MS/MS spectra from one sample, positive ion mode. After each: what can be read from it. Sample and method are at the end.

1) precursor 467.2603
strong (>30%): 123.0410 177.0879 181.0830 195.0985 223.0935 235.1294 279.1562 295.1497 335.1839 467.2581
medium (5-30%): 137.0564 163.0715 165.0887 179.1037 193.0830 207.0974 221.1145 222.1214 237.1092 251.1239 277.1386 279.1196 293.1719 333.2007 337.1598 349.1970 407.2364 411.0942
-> Likely formula C23H40O8 ([M+Na]+, ion C23H40NaO8+). Eluted at 7.8 min.
Assigned peaks: m/z 467.2581 C23H40NaO8+ (precursor) | m/z 349.1970 C18H30NaO5+ | m/z 295.1497 C14H24NaO5+ | m/z 293.1719 C15H26NaO4+ | m/z 279.1562 C14H24NaO4+ | m/z 279.1196 C13H20NaO5+ | m/z 251.1239 C12H20NaO4+ | m/z 237.1092 C11H18NaO4+ | m/z 235.1294 C12H20NaO3+ | m/z 223.0935 C10H16NaO4+ | m/z 221.1145 C11H18NaO3+ | m/z 195.0985 C9H16NaO3+ | m/z 193.0830 C9H14NaO3+ | m/z 181.0830 C8H14NaO3+ | m/z 179.1037 C9H16NaO2+ | m/z 177.0879 C9H14NaO2+ | m/z 165.0887 C8H14NaO2+ | m/z 163.0715 C8H12NaO2+ | m/z 137.0564 C6H10NaO2+ | m/z 123.0410 C5H8NaO2+

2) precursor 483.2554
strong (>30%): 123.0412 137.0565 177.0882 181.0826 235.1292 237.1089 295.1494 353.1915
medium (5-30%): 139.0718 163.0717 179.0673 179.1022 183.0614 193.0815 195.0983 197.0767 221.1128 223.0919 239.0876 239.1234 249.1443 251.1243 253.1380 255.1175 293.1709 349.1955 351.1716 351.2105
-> Best ion formula, uncertain: C23H40NaO9+. This scan alone may not settle the call. Eluted at 7.8 min.
Assigned peaks: m/z 353.1915 C17H30NaO6+ | m/z 293.1709 C15H26NaO4+ | m/z 251.1243 C12H20NaO4+ | m/z 249.1443 C13H22NaO3+ | m/z 239.0876 C10H16NaO5+ | m/z 237.1089 C11H18NaO4+ | m/z 235.1292 C12H20NaO3+ | m/z 195.0983 C9H16NaO3+ | m/z 183.0614 C7H12NaO4+ | m/z 181.0826 C8H14NaO3+ | m/z 179.0673 C8H12NaO3+ | m/z 177.0882 C9H14NaO2+ | m/z 163.0717 C8H12NaO2+ | m/z 139.0718 C6H12NaO2+ | m/z 137.0565 C6H10NaO2+ | m/z 123.0412 C5H8NaO2+

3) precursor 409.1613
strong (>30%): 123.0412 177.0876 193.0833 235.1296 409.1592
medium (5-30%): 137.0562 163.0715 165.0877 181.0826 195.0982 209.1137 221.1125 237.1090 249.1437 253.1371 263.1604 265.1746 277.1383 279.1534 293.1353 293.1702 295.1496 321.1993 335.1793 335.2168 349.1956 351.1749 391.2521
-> Best ion formula, uncertain: C22H26NaO6+. Eluted at 7.9 min.
Assigned peaks: m/z 409.1592 C22H26NaO6+ (precursor) | m/z 293.1353 C14H22NaO5+ | m/z 237.1090 C11H18NaO4+ | m/z 235.1296 C12H20NaO3+ | m/z 209.1137 C10H18NaO3+ | m/z 195.0982 C9H16NaO3+ | m/z 193.0833 C9H14NaO3+ | m/z 181.0826 C8H14NaO3+ | m/z 177.0876 C9H14NaO2+ | m/z 165.0877 C8H14NaO2+ | m/z 163.0715 C8H12NaO2+ | m/z 137.0562 C6H10NaO2+ | m/z 123.0412 C5H8NaO2+

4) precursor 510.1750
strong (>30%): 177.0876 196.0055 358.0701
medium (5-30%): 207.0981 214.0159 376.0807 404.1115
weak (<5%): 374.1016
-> Formula candidates: C22H33NNaO9S+, score 0.32. Eluted at 8.0 min.

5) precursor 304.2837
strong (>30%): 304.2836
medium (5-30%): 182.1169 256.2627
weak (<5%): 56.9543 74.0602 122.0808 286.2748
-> Best ion formula, uncertain: C17H38NO3+. This scan alone may not settle the call. Eluted at 8.0 min.

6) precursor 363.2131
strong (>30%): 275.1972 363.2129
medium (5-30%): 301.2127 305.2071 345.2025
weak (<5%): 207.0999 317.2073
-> Likely formula C19H32O5 ([M+Na]+, ion C19H32NaO5+). Eluted at 8.1 min.
Assigned peaks: m/z 363.2129 C19H32NaO5+ (precursor) | m/z 345.2025 C19H30NaO4+ loss of H2O | m/z 317.2073 C18H30NaO3+ loss of CH2O2 | m/z 305.2071 C17H30NaO3+ loss of C2H2O2 | m/z 301.2127 C18H30NaO2+ loss of CH2O3 | m/z 275.1972 C16H28NaO2+ loss of C3H4O3

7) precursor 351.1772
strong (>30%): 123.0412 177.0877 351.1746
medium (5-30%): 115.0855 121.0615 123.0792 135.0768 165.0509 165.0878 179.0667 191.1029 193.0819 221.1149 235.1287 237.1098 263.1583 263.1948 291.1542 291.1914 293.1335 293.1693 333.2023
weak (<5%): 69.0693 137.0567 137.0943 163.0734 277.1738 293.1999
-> Best ion formula, uncertain: C17H28NaO6+. This scan alone may not settle the call. Eluted at 8.2 min.
Assigned peaks: m/z 351.1746 C17H28NaO6+ (precursor) | m/z 237.1098 C11H18NaO4+ | m/z 235.1287 C12H20NaO3+ | m/z 221.1149 C11H18NaO3+ | m/z 193.0819 C9H14NaO3+ | m/z 191.1029 C10H16NaO2+ | m/z 179.0667 C8H12NaO3+ | m/z 177.0877 C9H14NaO2+ | m/z 165.0878 C8H14NaO2+ | m/z 165.0509 C7H10NaO3+ | m/z 137.0567 C6H10NaO2+ | m/z 135.0768 C7H12NaO+ | m/z 123.0792 C8H11O+ | m/z 123.0412 C5H8NaO2+ | m/z 121.0615 C6H10NaO+ | m/z 69.0693 C5H9+

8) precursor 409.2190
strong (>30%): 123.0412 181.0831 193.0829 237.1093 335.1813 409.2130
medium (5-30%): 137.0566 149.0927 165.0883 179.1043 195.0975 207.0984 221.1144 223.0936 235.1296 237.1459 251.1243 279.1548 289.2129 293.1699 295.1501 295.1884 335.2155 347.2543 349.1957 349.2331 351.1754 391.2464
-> Formula candidates: C20H34NaO7+, score 0.11. Eluted at 8.2 min.

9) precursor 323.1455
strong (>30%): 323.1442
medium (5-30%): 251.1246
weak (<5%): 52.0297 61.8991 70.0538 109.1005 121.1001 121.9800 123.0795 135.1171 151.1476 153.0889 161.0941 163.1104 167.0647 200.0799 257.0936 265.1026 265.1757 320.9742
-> Best ion formula, uncertain: C15H24NaO6+. This scan alone may not settle the call. Eluted at 8.2 min.
Ranked candidates for C15H24O6 [M+Na]+: 0.10 2-[2-(2-prop-2-enoyloxypropoxy)propoxy]propyl prop-2-enoate, C=CC(=O)OCC(C)OCC(C)OCC(C)OC(=O)C=C | 0.90 none of these
Assigned peaks: m/z 323.1442 C15H24NaO6+ (precursor) | m/z 251.1246 C12H20NaO4+ loss of C3H4O2 | m/z 163.1104 C11H15O+ | m/z 153.0889 C7H14NaO2+ | m/z 151.1476 C11H19+ | m/z 135.1171 C10H15+ | m/z 123.0795 C8H11O+ | m/z 121.1001 C9H13+ | m/z 109.1005 C8H13+

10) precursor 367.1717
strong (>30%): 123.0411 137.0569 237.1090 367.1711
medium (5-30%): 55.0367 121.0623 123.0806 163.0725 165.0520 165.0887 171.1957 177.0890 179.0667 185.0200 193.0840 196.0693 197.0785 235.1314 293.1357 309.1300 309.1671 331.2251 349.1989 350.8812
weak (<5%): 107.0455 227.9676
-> Likely formula C17H28O7 ([M+Na]+, ion C17H28NaO7+). Eluted at 8.3 min.
Assigned peaks: m/z 367.1711 C17H28NaO7+ (precursor) | m/z 309.1300 C14H22NaO6+ loss of C3H6O | m/z 293.1357 C14H22NaO5+ loss of C3H6O2 | m/z 237.1090 C11H18NaO4+ | m/z 235.1314 C14H19O3+ | m/z 197.0785 C8H14NaO4+ | m/z 179.0667 C8H12NaO3+ | m/z 165.0887 C8H14NaO2+ | m/z 165.0520 C7H10NaO3+ | m/z 163.0725 C8H12NaO2+ | m/z 137.0569 C6H10NaO2+ | m/z 123.0806 C8H11O+ | m/z 123.0411 C5H8NaO2+ | m/z 121.0623 C6H10NaO+ | m/z 107.0455 C5H8NaO+

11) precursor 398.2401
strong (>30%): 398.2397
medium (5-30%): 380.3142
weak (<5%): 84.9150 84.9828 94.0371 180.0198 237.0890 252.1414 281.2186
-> Best ion formula, uncertain: C21H33N3NaO3+. Another ion of the same compound would help confirm this. Eluted at 8.3 min.

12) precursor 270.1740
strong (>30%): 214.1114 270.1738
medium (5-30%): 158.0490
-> Likely formula C12H23N5S ([M+H]+, ion C12H24N5S+). Class: Triazines. Eluted at 8.4 min.
Ranked candidates for C12H23N5S [M+H]+: 0.45 CSc1nc(NC(C)(C)C)nc(NC(C)(C)C)n1 | 0.55 none of these
Assigned peaks: m/z 270.1738 C12H24N5S+ (precursor) | m/z 214.1114 C8H16N5S+ loss of C4H8

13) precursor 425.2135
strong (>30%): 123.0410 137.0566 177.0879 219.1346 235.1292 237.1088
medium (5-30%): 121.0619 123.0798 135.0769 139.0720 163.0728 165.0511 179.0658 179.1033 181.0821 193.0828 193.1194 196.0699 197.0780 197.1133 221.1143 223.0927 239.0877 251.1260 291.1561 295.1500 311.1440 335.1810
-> Likely formula C20H34O8 ([M+Na]+, ion C20H34NaO8+). Eluted at 8.4 min.
Assigned peaks: m/z 335.1810 C17H28NaO5+ loss of C3H6O3 | m/z 295.1500 C14H24NaO5+ | m/z 291.1561 C15H24NaO4+ | m/z 251.1260 C14H19O4+ | m/z 239.0877 C10H16NaO5+ | m/z 237.1088 C11H18NaO4+ | m/z 235.1292 C12H20NaO3+ | m/z 223.0927 C10H16NaO4+ | m/z 221.1143 C11H18NaO3+ | m/z 219.1346 C12H20NaO2+ | m/z 197.1133 C9H18NaO3+ | m/z 197.0780 C8H14NaO4+ | m/z 193.1194 C10H18NaO2+ | m/z 193.0828 C9H14NaO3+ | m/z 181.0821 C8H14NaO3+ | m/z 179.1033 C9H16NaO2+ | m/z 177.0879 C9H14NaO2+ | m/z 165.0511 C7H10NaO3+ | m/z 163.0728 C8H12NaO2+ | m/z 139.0720 C6H12NaO2+ | m/z 137.0566 C6H10NaO2+ | m/z 135.0769 C7H12NaO+ | m/z 123.0798 C8H11O+ | m/z 123.0410 C5H8NaO2+ | m/z 121.0619 C6H10NaO+

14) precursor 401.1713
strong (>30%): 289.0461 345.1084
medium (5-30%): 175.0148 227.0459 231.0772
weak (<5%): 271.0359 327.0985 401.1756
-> Best ion formula, uncertain: C21H30KO5+. Another ion of the same compound would help confirm this. Eluted at 8.4 min.
Assigned peaks: m/z 401.1756 C21H30KO5+ (precursor) | m/z 345.1084 C17H22KO5+ loss of C4H8 | m/z 327.0985 C17H20KO4+ loss of C4H10O | m/z 289.0461 C13H14KO5+ | m/z 231.0772 C12H16KO2+ | m/z 227.0459 C12H12KO2+ | m/z 175.0148 C8H8KO2+

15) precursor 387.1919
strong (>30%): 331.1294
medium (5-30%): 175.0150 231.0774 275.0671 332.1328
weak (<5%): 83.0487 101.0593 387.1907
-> Best ion formula, uncertain: C21H27N2O5+. This scan alone may not settle the call. Eluted at 8.4 min.

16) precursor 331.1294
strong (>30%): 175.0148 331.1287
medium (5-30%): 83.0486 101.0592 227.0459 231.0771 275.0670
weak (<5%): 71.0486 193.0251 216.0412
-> Precursor loses C4H8 to 275.0670. Formula candidates: C15H24O6P+, score 0.75; C20H20NaO3+, score 0.17. The first would be C15H23O6P as [M+H]+. Assuming C15H24O6P+: peaks explained: 275.0670 C11H16O6P+, 231.0771 C10H16O4P+, 227.0459 C10H12O4P+, 193.0251 C6H10O5P+, 175.0148 C6H8O4P+, 101.0592 C5H9O2+, 83.0486 C5H7O+, 71.0486 C4H7O+. Eluted at 8.4 min.

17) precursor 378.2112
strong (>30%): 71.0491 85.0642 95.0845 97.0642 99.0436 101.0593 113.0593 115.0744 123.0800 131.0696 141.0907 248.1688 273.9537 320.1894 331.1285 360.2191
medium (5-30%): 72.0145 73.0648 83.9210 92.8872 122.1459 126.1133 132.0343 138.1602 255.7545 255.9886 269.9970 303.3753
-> Best ion formula, uncertain: C17H32NO8+. This scan alone may not settle the call. Eluted at 8.5 min.
Assigned peaks: m/z 141.0907 C8H13O2+ | m/z 131.0696 C6H11O3+ | m/z 123.0800 C8H11O+ | m/z 115.0744 C6H11O2+ | m/z 113.0593 C6H9O2+ | m/z 101.0593 C5H9O2+ | m/z 99.0436 C5H7O2+ | m/z 97.0642 C6H9O+ | m/z 95.0845 C7H11+ | m/z 85.0642 C5H9O+ | m/z 73.0648 C4H9O+ | m/z 71.0491 C4H7O+

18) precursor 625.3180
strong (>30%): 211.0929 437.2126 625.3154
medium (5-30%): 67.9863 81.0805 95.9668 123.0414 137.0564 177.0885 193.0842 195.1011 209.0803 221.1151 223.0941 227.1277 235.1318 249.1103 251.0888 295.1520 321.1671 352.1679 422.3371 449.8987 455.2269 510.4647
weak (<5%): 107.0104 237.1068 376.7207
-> Best ion formula, uncertain: C30H50NaO12+. This scan alone may not settle the call. Eluted at 8.5 min.
Assigned peaks: m/z 625.3154 C30H50NaO12+ (precursor) | m/z 455.2269 C23H35O9+ | m/z 437.2126 C21H34NaO8+ | m/z 295.1520 C16H23O5+ | m/z 251.0888 C11H16NaO5+ | m/z 249.1103 C14H17O4+ | m/z 235.1318 C14H19O3+ | m/z 227.1277 C12H19O4+ | m/z 223.0941 C10H16NaO4+ | m/z 211.0929 C9H16NaO4+ | m/z 209.0803 C11H13O4+ | m/z 195.1011 C11H15O3+ | m/z 177.0885 C9H14NaO2+ | m/z 137.0564 C6H10NaO2+ | m/z 123.0414 C5H8NaO2+ | m/z 107.0104 C4H4NaO2+

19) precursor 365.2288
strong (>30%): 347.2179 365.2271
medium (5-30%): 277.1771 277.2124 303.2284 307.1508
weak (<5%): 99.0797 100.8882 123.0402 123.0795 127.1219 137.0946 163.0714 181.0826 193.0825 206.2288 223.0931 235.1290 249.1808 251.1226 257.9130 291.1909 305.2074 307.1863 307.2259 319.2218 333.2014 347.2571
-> Likely formula C19H34O5 ([M+Na]+, ion C19H34NaO5+). Eluted at 8.5 min.
Assigned peaks: m/z 365.2271 C19H34NaO5+ (precursor) | m/z 347.2179 C19H32NaO4+ loss of H2O | m/z 333.2014 C18H30NaO4+ loss of CH4O | m/z 307.2259 C19H31O3+ loss of H3NaO2 | m/z 307.1863 C16H28NaO4+ loss of C3H6O | m/z 307.1508 C15H24NaO5+ loss of C4H10 | m/z 305.2074 C17H30NaO3+ loss of C2H4O2 | m/z 303.2284 C18H32NaO2+ loss of CH2O3 | m/z 277.2124 C16H30NaO2+ loss of C3H4O3 | m/z 277.1771 C15H26NaO3+ loss of C4H8O2 | m/z 249.1808 C14H26NaO2+ | m/z 235.1290 C12H20NaO3+ | m/z 223.0931 C10H16NaO4+ | m/z 193.0825 C9H14NaO3+ | m/z 181.0826 C8H14NaO3+ | m/z 163.0714 C8H12NaO2+ | m/z 137.0946 C9H13O+ | m/z 123.0795 C8H11O+ | m/z 123.0402 C5H8NaO2+ | m/z 99.0797 C6H11O+

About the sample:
Mass spectrometer: LTQ Orbitrap Elite
This injection: run type: standard; material: sea spray aerosol on filter
Data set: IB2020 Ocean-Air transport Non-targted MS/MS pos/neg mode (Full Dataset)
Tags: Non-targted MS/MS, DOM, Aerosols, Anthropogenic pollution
